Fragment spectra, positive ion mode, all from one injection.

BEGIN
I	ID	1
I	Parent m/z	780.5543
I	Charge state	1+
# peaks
(86.0962 12) (C5H12N+)
(146.9815 21)
(184.0731 100) (C5H15NO4P+)
(575.5049 11) (C40H65NO+•)
(597.4868 26) (C39H65O4+)
(721.4847 7)
(780.5493 5) (C44H79NO8P+ (precursor))
END
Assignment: Likely the lipid PC 36:5 (C44H78NO8P, [M+H]+). (p = 0.81). Eluted at 42.1 min.

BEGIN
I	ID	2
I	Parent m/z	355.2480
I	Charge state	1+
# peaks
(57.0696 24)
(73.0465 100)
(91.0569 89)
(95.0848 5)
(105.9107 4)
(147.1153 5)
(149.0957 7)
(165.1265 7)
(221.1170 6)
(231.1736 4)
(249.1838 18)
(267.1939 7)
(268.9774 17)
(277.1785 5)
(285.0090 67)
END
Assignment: Reads as siloxane background ion. (p = 0.95). Eluted at 42.1 min.

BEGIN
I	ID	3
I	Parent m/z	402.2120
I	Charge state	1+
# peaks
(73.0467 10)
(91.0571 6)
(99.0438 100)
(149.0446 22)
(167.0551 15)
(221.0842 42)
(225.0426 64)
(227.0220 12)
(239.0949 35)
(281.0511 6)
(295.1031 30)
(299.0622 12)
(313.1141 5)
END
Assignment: Reads as siloxane background ion. (p = 0.95). Eluted at 42.1 min.

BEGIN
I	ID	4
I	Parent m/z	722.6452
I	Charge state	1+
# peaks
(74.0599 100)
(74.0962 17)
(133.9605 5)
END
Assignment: Small ions: 74.0962 C4H12N+, 74.0599 C3H8NO+. Candidate ion formulas, none certain: C48H84NO3+ (score 0.58, explains 64%). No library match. Eluted at 42.1 min.

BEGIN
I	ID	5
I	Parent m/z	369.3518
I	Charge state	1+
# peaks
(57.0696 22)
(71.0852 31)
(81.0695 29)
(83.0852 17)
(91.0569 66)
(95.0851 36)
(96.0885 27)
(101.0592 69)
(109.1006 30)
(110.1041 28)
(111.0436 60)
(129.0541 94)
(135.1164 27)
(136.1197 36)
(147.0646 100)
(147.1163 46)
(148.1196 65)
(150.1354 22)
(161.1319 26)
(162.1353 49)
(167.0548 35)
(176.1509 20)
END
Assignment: Ion formula probably C27H45+. May be an in-source fragment. Some main peaks are unassigned, so the spectrum may be mixed. Eluted at 42.1 min.

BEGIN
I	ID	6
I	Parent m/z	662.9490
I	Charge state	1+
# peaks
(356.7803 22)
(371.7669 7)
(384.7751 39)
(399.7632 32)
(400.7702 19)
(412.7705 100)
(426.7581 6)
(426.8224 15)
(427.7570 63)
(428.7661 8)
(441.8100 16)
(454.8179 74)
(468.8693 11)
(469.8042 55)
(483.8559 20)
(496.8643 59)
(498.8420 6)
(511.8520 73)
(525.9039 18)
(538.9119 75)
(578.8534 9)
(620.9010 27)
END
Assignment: Reads as inorganic or metal-containing ion. (p = 0.80). Eluted at 42.1 min.

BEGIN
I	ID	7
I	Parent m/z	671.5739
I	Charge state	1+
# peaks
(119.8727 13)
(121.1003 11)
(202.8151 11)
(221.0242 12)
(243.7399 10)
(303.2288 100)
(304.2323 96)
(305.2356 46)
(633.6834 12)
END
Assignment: The ion is C45H76NaO2+. A better scan would help confirm this. Some main peaks are unassigned, so the spectrum may be mixed. Eluted at 42.1 min.

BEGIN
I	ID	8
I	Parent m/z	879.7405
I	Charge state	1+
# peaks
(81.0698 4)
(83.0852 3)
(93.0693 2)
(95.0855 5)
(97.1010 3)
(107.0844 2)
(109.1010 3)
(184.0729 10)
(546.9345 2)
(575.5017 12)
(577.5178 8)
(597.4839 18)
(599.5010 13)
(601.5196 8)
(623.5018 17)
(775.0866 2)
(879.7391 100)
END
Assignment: Small ions: 109.1010 C8H13+, 97.1010 C7H13+, 95.0855 C7H11+, 93.0693 C7H9+, 83.0852 C6H11+, 81.0698 C6H9+. No confident formula. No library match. Eluted at 42.3 min.

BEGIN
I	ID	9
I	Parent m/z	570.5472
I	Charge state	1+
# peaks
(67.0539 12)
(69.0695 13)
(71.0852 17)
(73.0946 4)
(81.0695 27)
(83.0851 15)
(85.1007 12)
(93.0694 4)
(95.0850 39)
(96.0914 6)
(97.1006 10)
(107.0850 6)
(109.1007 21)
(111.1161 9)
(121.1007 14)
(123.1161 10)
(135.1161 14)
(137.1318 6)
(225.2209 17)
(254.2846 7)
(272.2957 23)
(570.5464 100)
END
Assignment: Small ions: 137.1318 C10H17+, 135.1161 C10H15+, 123.1161 C9H15+, 121.1007 C9H13+, 111.1161 C8H15+, 109.1007 C8H13+, 107.0850 C8H11+, 97.1006 C7H13+, 95.0850 C7H11+, 93.0694 C7H9+, 85.1007 C6H13+, 83.0851 C6H11+, 81.0695 C6H9+, 71.0852 C5H11+, 69.0695 C5H9+, 67.0539 C5H7+. No confident formula. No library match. Eluted at 42.3 min.

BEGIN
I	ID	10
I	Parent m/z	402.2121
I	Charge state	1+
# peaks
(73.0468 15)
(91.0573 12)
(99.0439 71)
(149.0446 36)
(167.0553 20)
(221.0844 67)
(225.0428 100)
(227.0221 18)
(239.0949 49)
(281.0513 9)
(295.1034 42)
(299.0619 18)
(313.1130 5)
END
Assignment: Reads as siloxane background ion. (p = 0.95). Eluted at 42.3 min.

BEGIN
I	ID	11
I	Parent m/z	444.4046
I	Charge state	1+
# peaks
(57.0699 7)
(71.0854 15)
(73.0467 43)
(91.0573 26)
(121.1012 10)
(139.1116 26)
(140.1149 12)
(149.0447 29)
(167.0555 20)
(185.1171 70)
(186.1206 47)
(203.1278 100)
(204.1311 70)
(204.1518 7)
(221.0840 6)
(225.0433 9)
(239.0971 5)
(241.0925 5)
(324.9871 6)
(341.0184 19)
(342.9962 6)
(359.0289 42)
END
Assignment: C26H54NO4+; most likely C26H50O4 as [M+NH4]+. No structure assigned. Some main peaks are unassigned, so the spectrum may be mixed. Eluted at 42.3 min.

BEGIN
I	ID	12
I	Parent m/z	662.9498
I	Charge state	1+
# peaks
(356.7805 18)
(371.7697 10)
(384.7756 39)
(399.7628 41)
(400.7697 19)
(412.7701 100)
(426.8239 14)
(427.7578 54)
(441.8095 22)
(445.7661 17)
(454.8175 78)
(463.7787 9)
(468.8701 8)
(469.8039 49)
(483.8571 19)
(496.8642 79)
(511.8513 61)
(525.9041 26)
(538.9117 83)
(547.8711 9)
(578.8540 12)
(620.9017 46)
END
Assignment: Reads as inorganic or metal-containing ion. (p = 0.80). Eluted at 42.3 min.

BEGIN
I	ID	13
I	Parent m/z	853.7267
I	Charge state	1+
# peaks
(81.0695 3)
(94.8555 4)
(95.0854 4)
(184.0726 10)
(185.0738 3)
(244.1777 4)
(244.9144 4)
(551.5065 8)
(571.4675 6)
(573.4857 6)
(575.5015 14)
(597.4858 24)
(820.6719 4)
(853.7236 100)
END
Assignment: Small ions: 95.0854 C7H11+, 81.0695 C6H9+. No confident formula. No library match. Eluted at 42.3 min.

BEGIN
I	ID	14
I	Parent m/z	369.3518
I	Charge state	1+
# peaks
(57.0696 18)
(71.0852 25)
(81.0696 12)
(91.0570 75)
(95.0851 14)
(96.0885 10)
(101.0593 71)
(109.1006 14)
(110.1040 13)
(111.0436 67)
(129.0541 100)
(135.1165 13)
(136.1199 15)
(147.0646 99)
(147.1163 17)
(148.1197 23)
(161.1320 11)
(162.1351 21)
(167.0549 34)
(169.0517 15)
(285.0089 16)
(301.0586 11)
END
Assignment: Ion formula probably C27H45+. May be an in-source fragment. Some main peaks are unassigned, so the spectrum may be mixed. Eluted at 42.3 min.

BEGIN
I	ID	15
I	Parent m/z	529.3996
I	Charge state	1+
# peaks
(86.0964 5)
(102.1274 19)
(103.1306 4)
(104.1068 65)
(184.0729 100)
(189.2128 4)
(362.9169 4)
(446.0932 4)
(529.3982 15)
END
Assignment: Candidate ion formulas, none certain: C32H53N2O4+ (score 0.60, explains 71%). If C32H53N2O4+: fragment formulas: 104.1068 C5H14NO+, 102.1274 C6H16N+, 86.0964 C5H12N+. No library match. Eluted at 42.4 min.

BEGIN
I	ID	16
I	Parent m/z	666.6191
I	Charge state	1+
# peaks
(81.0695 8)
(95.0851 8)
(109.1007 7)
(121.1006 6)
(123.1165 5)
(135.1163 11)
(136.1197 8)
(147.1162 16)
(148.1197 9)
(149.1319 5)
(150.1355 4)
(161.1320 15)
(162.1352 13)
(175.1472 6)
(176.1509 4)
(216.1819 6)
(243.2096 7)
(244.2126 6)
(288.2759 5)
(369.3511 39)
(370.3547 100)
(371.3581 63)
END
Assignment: The ion is C45H80NO2+. Eluted at 42.4 min.

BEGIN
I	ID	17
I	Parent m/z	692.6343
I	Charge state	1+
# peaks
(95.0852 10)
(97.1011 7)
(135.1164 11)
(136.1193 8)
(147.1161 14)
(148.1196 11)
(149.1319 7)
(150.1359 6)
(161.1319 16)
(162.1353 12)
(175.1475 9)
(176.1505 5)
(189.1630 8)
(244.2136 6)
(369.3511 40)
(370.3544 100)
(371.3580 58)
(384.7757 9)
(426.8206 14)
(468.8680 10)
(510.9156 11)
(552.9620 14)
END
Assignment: The ion is C47H82NO2+. Some main peaks are unassigned, so the spectrum may be mixed. Eluted at 42.4 min.

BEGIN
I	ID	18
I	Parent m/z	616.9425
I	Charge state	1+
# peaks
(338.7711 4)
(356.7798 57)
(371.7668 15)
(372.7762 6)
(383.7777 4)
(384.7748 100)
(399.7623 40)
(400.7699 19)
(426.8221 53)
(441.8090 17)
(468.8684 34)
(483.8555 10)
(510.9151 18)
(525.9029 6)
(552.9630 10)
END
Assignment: Reads as inorganic or metal-containing ion. (p = 0.80). Eluted at 42.4 min.

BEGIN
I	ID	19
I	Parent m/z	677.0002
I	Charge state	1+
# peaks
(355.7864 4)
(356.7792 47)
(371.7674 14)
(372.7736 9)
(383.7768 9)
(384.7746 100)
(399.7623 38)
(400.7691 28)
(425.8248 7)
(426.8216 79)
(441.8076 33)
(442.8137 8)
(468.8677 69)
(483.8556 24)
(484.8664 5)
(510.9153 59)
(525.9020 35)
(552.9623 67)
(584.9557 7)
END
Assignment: Reads as inorganic or metal-containing ion. (p = 0.80). Eluted at 42.4 min.

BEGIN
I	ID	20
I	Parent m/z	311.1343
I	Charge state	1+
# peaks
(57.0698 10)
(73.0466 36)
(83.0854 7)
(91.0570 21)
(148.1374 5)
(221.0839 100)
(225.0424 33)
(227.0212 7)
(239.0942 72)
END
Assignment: Reads as siloxane background ion. (p = 0.95). Eluted at 42.5 min.

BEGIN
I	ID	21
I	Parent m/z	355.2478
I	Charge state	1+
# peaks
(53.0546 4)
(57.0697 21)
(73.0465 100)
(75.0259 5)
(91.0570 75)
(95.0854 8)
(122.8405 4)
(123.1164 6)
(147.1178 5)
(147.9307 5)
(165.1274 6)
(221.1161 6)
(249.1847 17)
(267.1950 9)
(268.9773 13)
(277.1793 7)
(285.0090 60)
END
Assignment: Reads as siloxane background ion. (p = 0.95). Eluted at 42.5 min.

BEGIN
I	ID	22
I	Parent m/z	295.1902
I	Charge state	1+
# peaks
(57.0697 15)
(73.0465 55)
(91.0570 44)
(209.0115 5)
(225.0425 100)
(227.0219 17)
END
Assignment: Reads as siloxane background ion. (p = 0.95). Eluted at 42.5 min.

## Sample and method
Organism or sample type: Homo sapiens
Mass spectrometer: Orbitrap Eclipse
Preparation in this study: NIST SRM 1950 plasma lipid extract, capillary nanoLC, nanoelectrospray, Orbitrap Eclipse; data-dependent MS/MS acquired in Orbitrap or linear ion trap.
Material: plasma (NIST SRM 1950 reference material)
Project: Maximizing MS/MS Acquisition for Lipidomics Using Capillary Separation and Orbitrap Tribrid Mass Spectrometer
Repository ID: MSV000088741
